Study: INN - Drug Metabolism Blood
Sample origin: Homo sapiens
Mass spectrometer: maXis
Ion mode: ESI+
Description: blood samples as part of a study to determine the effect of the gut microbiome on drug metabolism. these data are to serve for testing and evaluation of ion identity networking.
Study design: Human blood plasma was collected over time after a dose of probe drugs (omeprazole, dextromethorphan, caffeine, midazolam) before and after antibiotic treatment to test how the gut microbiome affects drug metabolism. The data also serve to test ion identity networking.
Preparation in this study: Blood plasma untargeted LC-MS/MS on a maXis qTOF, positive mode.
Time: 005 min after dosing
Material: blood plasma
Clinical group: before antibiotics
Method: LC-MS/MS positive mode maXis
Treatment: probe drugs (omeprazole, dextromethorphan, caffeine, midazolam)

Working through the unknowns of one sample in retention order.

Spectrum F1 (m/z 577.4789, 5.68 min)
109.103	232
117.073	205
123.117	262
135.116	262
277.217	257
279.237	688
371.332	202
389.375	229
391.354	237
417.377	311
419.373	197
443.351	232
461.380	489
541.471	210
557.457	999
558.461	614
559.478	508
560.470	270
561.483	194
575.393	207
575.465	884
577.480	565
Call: Ion formula probably C36H65O5+. This scan alone may not settle the call.

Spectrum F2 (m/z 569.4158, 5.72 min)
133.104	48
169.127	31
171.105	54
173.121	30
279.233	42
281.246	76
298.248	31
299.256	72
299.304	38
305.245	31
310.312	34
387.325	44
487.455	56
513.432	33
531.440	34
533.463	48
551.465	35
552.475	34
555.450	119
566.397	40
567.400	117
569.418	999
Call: Ion formula probably C34H58NaO5+. Another ion of the same compound would help confirm this.

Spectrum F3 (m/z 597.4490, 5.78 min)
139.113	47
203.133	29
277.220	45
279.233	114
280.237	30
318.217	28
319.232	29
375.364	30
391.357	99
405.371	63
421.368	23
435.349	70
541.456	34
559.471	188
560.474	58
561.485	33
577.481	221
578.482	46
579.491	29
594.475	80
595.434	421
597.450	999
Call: Formula: undetermined. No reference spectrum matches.

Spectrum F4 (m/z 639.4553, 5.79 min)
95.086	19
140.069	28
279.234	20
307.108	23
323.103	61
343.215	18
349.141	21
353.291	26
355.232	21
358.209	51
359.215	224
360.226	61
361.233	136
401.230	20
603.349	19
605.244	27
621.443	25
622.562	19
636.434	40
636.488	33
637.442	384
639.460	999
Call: Tentative formulas, best first: C35H63N2O8+ (score 0.10, explains 86%). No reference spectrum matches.

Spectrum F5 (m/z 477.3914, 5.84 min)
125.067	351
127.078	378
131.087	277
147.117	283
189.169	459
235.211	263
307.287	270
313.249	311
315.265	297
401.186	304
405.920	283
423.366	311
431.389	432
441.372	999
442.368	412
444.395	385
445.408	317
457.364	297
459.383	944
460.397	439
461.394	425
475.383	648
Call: Ion formula probably C30H53O4+.

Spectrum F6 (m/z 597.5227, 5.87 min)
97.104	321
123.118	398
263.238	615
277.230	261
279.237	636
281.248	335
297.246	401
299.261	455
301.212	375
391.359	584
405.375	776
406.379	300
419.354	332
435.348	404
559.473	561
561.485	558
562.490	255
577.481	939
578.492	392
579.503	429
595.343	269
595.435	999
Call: Low-mass fragments fit 123.118 C9H15+. Formula: undetermined. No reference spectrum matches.

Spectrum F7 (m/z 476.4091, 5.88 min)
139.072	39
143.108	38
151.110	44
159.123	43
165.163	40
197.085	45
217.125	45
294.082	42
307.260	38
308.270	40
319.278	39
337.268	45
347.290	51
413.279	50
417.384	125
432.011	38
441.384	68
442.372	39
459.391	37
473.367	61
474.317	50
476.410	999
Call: Ion formula probably C28H55NNaO3+. Another ion of the same compound would help confirm this.

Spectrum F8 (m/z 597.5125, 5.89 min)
123.122	314
135.117	314	C10H15+
139.113	287	C9H15O+
203.129	242	C10H19O4+
263.243	366
277.215	298	C18H29O2+
279.240	640
281.252	416
297.247	268
299.261	871	C18H35O3+
317.212	259	C20H29O3+
375.365	300	C26H47O+
391.358	307	C26H47O2+
405.374	823	C27H49O2+
435.342	385
559.478	688
560.478	355
561.486	483	C36H65O4+ loss of 2 H2O
577.489	808
578.484	242
579.504	660	C36H67O5+ loss of H2O
595.436	999
Call: Ion formula C36H69O6+; adduct and structure open. This scan alone may not settle the call.

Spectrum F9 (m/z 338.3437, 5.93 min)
81.070	24	C6H9+
83.086	40	C6H11+
95.087	33	C7H11+
97.101	58	C7H13+
111.082	23	C7H11O+
111.118	36	C8H15+
114.094	34
121.103	24	C9H13+
123.117	28	C9H15+
125.133	37	C9H17+
128.108	31	C7H14NO+
135.119	42	C10H15+
142.125	35
149.133	34	C11H17+
184.172	24
198.188	26	C12H24NO+
226.220	24
240.236	28
303.307	100	C22H39+ loss of H2O + NH3
321.317	253	C22H41O+ loss of NH3
322.322	48
338.344	999	C22H44NO+ precursor
Call: Tentatively the lipid FA 22:1 amide (C22H43NO, [M+H]+).

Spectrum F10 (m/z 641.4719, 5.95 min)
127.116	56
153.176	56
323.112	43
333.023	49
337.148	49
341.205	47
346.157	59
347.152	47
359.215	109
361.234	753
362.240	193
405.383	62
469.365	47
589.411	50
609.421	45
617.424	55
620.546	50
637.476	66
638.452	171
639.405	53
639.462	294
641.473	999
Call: Ion formula probably C40H65O6+. This scan alone may not settle the call.

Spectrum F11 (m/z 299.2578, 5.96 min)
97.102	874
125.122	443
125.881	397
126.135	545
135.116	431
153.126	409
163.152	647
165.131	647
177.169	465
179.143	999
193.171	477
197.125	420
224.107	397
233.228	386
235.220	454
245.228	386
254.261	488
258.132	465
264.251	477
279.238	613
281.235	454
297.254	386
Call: Ion formula probably C18H35O3+. Some main peaks are unassigned, so the spectrum may be mixed.

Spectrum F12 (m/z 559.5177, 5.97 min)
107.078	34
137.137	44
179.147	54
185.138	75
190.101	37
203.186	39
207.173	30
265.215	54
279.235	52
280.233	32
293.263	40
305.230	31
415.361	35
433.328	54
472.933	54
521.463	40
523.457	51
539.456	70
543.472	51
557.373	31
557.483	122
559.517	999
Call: Ion formula probably C34H68N2NaO2+. Another ion of the same compound would help confirm this.

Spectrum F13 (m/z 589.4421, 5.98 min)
95.052	23
99.084	20
111.121	18
261.223	19	C18H29O+
279.232	53
309.201	18	C16H30NaO4+
310.308	21
311.223	25
317.212	31
318.216	22
335.220	20
337.237	179
338.246	46
339.255	63	C20H35O4+
473.361	29	C28H50NaO4+
479.334	25
529.466	40
587.271	19
587.365	19
587.428	83
587.545	91
589.443	999	C34H62NaO6+ precursor
Call: Ion formula probably C34H62NaO6+. Another ion of the same compound would help confirm this.

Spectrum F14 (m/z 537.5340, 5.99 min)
96.089	33
147.118	32
181.860	40
187.011	30
197.193	34
256.263	64	C16H34NO+
265.217	34
281.266	31
281.301	293
282.281	999	C18H36NO+
283.284	256
299.307	370	C18H39N2O+
300.307	59
311.297	39
317.161	52
317.206	80
495.296	35
499.470	35
502.408	31
518.468	46
535.434	50
537.539	371	C34H69N2O2+ precursor
Call: Tentatively N-[2-(hexadecanoylamino)ethyl]hexadecanamide, CCCCCCCCCCCCCCCC(=O)NCCNC(=O)CCCCCCCCCCCCCCC or a related isomer (C34H68N2O2, [M+H]+). This scan alone may not settle the call.
Chance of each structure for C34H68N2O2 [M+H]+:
- N-[2-(hexadecanoylamino)ethyl]hexadecanamide, CCCCCCCCCCCCCCCC(=O)NCCNC(=O)CCCCCCCCCCCCCCC (0.63)
- other (0.37)

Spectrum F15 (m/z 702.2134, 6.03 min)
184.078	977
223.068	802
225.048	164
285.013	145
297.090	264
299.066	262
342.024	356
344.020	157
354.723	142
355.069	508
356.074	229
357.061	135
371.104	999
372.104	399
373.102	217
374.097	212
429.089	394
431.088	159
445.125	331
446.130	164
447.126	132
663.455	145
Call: Reads as siloxane background ion. This scan alone may not settle the call.

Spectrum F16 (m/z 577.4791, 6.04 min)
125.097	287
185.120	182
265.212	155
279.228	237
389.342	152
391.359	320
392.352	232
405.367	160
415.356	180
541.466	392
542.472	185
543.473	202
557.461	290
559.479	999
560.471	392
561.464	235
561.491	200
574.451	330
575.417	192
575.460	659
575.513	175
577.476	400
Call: Ion formula probably C36H65O5+. This scan alone may not settle the call.

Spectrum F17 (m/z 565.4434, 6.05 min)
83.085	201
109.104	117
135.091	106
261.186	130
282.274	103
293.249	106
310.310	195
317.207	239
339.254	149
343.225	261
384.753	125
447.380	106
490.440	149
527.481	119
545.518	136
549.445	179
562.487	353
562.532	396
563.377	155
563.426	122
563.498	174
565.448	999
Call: Low-mass fragments fit 83.085 C6H11+. Formula: undetermined. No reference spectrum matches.

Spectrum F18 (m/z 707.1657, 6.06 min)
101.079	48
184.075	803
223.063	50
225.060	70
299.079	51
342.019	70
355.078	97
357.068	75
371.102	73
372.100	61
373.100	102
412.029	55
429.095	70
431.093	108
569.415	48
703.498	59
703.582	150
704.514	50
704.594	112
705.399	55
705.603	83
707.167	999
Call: Tentative formulas, best first: C35H31O16+ (score 0.10, explains 64%). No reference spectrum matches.

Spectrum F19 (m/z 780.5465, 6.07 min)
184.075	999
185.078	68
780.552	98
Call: Tentatively the lipid PC 36:5 (C44H78NO8P, [M+H]+). This scan alone may not settle the call.

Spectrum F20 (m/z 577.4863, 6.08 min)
173.119	215	C9H17O3+
175.156	105
235.208	151	C16H27O+
265.214	165	C17H29O2+
279.232	218	C18H31O2+
403.362	122
405.372	159	C27H49O2+
419.388	243	C28H51O2+
477.389	138	C30H53O4+
513.467	154	C35H61O2+ loss of CH2O2 + H2O
523.459	121
541.465	408	C36H61O3+ loss of 2 H2O
542.468	129
543.479	148
557.441	113
559.472	932	C36H63O4+ loss of H2O
560.480	322
561.483	173
562.488	121
574.452	294
575.403	137
575.465	999
Call: Ion formula probably C36H65O5+.

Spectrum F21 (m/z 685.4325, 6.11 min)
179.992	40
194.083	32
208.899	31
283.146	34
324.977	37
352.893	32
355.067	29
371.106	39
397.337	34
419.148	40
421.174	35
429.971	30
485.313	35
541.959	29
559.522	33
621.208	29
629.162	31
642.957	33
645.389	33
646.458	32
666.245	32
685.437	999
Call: Ion formula probably C42H63NaO4P+. Another ion of the same compound would help confirm this.

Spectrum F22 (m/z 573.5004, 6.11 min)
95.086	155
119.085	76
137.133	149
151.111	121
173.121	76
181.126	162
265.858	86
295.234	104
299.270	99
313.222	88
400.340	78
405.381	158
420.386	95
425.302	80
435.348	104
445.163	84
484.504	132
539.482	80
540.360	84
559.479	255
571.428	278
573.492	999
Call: Low-mass fragments fit 95.086 C7H11+. Formula: undetermined. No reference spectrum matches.
